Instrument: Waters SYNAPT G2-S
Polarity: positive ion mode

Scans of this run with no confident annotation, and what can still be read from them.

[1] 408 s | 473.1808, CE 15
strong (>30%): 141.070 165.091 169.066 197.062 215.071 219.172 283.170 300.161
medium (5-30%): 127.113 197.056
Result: Small ions: 141.070 C11H9+. No formula scored well. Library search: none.

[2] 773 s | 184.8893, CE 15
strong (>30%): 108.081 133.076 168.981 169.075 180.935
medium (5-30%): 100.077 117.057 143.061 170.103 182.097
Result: No formula scored well. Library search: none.

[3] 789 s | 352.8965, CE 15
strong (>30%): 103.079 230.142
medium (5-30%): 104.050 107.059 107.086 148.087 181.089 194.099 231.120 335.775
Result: Small ions: 107.086 C8H11+, 104.050 C7H6N+. No formula scored well. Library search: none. The spectrum may be mixed.
